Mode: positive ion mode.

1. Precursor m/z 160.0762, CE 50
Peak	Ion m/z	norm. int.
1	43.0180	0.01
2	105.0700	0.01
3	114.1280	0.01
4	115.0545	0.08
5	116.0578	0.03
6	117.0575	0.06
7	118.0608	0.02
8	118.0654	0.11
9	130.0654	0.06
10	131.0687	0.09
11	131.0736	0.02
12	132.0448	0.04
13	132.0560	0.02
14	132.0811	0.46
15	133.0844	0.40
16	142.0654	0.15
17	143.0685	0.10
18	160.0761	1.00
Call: Neutral losses: H2O to 142.0654, CO to 132.0811, C2H2O to 118.0654, CH3NO to 115.0545. Peaks explained: 142.0654 C10H8N+, 132.0811 C9H10N+. Likely formula C10H9NO ([M+H]+, ion C10H10NO+). Confidence 0.75.

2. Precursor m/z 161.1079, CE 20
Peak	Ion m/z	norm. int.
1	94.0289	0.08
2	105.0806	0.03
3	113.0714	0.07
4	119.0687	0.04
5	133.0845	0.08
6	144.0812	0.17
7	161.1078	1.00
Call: Neutral losses: NH3 to 144.0812. Likely formula C10H12N2 ([M+H]+, ion C10H13N2+).

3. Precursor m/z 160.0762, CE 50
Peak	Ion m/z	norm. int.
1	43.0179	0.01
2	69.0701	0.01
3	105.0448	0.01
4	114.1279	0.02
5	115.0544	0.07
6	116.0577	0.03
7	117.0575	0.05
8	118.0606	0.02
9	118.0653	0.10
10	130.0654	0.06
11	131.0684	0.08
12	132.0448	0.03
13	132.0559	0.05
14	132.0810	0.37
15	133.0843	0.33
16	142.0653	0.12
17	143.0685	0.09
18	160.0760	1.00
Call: Neutral losses: H2O to 142.0653, CO to 132.0810, C2H2O to 118.0653, CH3NO to 115.0544. Peaks explained: 142.0653 C10H8N+, 132.0810 C9H10N+. Likely formula C10H9NO ([M+H]+, ion C10H10NO+). Confidence 0.75.

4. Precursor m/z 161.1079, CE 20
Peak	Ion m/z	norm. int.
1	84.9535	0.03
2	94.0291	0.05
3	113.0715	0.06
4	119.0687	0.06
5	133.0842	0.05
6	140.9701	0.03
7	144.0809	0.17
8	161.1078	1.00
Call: Neutral losses: NH3 to 144.0809. Small ions: 144.0809 C10H10N+. No formula scored well. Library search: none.

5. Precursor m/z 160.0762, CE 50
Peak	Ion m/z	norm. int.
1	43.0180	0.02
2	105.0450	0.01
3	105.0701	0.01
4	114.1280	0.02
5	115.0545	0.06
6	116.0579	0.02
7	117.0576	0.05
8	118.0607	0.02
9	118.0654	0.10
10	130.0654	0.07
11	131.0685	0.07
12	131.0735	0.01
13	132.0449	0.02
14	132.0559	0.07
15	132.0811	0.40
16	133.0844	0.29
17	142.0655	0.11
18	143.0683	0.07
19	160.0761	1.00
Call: Neutral losses: H2O to 142.0655, CO to 132.0811, CH2O to 130.0654, C2H2O to 118.0654. Fragment formulas: 142.0655 C10H8N+, 132.0811 C9H10N+, 130.0654 C9H8N+, 118.0654 C8H8N+, 115.0545 C9H7+, 43.0180 C2H3O+. Likely formula C10H9NO ([M+H]+, ion C10H10NO+). Confidence 0.75.

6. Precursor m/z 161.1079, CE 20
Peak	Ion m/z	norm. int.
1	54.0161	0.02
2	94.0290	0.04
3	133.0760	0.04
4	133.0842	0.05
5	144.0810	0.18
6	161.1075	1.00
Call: Neutral losses: NH3 to 144.0810, C2H4 to 133.0760. Assigned ions: 144.0810 C10H10N+, 133.0760 C8H9N2+. Likely formula C10H12N2 ([M+H]+, ion C10H13N2+). Confidence 0.88.
Candidates for C10H12N2 [M+H]+, with the chance of each: Tryptamine, NCCc1c[nH]c2ccccc12: 0.14; Anatabine, C1=CCC(c2cccnc2)NC1: 0.09; (2-methyl-3H-indol-5-yl)methanamine, CC1=Nc2ccc(CN)cc2C1: 0.05; other: 0.72

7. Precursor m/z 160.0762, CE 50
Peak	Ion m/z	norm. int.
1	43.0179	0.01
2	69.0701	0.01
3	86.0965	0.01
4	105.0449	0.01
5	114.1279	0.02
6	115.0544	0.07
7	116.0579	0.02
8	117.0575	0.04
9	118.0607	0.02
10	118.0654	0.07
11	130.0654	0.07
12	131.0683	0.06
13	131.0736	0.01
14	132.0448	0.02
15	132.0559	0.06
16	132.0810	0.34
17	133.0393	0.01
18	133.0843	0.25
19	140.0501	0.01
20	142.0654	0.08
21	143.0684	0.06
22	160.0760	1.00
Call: Neutral losses: H2O to 142.0654, CO to 132.0810, CH2O to 130.0654, C2H2O to 118.0654. Likely formula C10H9NO ([M+H]+, ion C10H10NO+). Confidence 0.75.

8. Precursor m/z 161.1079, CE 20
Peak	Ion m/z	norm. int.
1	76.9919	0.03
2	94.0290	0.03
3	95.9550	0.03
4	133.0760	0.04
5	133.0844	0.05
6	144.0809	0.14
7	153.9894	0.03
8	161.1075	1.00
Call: Neutral losses: NH3 to 144.0809, C2H4 to 133.0760. Fragments: 144.0809 C10H10N+, 133.0760 C8H9N2+. Likely formula C10H12N2 ([M+H]+, ion C10H13N2+). Confidence 0.86.
Candidates for C10H12N2 [M+H]+, with the chance of each: Tryptamine, NCCc1c[nH]c2ccccc12: 0.14; Anatabine, C1=CCC(c2cccnc2)NC1: 0.09; (2-methyl-3H-indol-5-yl)methanamine, CC1=Nc2ccc(CN)cc2C1: 0.05; other: 0.72

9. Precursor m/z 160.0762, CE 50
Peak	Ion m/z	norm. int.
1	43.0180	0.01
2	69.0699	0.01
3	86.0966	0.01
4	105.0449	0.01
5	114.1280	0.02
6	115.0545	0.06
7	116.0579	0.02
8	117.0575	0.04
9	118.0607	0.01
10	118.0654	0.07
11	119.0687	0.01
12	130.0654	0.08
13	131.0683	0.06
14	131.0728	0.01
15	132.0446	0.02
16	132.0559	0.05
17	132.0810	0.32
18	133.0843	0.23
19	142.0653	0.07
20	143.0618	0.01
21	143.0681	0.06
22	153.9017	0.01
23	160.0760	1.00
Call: Neutral losses: H2O to 142.0653, CO to 132.0810, CH2O to 130.0654, C2H2O to 118.0654. Main product ions: 142.0653 C10H8N+, 132.0810 C9H10N+, 130.0654 C9H8N+. Likely formula C10H9NO ([M+H]+, ion C10H10NO+). Confidence 0.74.

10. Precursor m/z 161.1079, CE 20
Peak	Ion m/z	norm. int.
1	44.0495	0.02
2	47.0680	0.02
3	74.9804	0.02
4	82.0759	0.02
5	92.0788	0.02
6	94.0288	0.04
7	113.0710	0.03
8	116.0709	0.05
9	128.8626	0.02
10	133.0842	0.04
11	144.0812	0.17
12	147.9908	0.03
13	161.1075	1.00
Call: Neutral losses: NH3 to 144.0812. Best ion formula, uncertain: C10H13N2+. A better scan would help confirm this.

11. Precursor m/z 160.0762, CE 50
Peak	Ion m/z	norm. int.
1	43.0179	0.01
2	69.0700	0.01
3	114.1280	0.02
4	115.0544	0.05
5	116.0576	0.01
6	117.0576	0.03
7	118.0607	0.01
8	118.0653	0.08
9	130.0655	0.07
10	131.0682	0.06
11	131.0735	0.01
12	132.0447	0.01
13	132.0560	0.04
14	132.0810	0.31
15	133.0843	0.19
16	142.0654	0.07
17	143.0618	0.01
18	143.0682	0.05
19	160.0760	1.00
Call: Neutral losses: H2O to 142.0654, CO to 132.0810, CH2O to 130.0655, C2H2O to 118.0653. Likely formula C10H9NO ([M+H]+, ion C10H10NO+). Confidence 0.75.

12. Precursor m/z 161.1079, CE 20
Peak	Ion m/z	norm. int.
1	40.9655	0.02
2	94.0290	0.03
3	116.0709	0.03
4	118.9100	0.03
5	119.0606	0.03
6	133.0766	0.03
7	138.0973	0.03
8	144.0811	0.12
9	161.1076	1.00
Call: Neutral losses: NH3 to 144.0811, C2H4 to 133.0766, C3H6 to 119.0606. Main product ions: 144.0811 C10H10N+, 133.0766 C8H9N2+, 119.0606 C7H7N2+. Likely formula C10H12N2 ([M+H]+, ion C10H13N2+). Confidence 0.81.
Candidates for C10H12N2 [M+H]+, with the chance of each: Tryptamine, NCCc1c[nH]c2ccccc12: 0.07; Anatabine, C1=CCC(c2cccnc2)NC1: 0.04; NC1c2cnccc2CC12CC2: 0.04; other: 0.85

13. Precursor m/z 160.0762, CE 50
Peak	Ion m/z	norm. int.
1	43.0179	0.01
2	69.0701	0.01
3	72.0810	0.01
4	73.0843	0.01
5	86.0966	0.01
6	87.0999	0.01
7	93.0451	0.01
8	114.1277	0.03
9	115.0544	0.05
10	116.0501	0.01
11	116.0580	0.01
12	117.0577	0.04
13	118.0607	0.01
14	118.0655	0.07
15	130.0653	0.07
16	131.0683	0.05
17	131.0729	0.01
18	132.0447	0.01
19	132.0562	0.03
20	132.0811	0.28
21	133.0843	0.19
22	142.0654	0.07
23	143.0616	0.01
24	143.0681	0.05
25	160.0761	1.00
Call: Neutral losses: H2O to 142.0654, CO to 132.0811, CH2O to 130.0653, C2H2O to 118.0655. Assigned ions: 142.0654 C10H8N+, 132.0811 C9H10N+, 130.0653 C9H8N+, 118.0655 C8H8N+, 115.0544 C9H7+, 43.0179 C2H3O+. Likely formula C10H9NO ([M+H]+, ion C10H10NO+). Confidence 0.74.

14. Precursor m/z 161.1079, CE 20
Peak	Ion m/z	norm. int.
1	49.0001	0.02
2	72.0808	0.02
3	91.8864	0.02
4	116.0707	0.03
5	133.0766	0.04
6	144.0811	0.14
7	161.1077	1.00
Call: Neutral losses: NH3 to 144.0811, C2H4 to 133.0766. Fragment formulas: 144.0811 C10H10N+, 133.0766 C8H9N2+. Likely formula C10H12N2 ([M+H]+, ion C10H13N2+). Confidence 0.87.
Candidates for C10H12N2 [M+H]+, with the chance of each: Tryptamine, NCCc1c[nH]c2ccccc12: 0.16; Anatabine, C1=CCC(c2cccnc2)NC1: 0.07; (2-methyl-3H-indol-5-yl)methanamine, CC1=Nc2ccc(CN)cc2C1: 0.03; other: 0.74

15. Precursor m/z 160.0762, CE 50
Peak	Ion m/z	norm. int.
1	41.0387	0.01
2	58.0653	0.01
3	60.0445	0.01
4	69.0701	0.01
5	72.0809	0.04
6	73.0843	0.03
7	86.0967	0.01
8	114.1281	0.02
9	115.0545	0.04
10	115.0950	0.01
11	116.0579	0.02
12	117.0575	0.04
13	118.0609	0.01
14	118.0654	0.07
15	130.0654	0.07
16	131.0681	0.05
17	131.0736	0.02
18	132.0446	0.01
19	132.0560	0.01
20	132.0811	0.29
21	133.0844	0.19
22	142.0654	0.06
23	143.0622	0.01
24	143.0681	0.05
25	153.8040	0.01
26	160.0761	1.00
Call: Neutral losses: H2O to 142.0654, CO to 132.0811, CH2O to 130.0654, C2H2O to 118.0654. Fragments: 142.0654 C10H8N+, 132.0811 C9H10N+, 132.0446 C8H6NO+, 130.0654 C9H8N+, 118.0654 C8H8N+, 115.0545 C9H7+. Likely formula C10H9NO ([M+H]+, ion C10H10NO+). Confidence 0.73.

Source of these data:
Organism: Bacteroides uniformis
Acquired on: Thermo Orbitrap Exploris 480
Strain: strain A1
Medium: tryptic soy broth
Material: culture supernatant
Sample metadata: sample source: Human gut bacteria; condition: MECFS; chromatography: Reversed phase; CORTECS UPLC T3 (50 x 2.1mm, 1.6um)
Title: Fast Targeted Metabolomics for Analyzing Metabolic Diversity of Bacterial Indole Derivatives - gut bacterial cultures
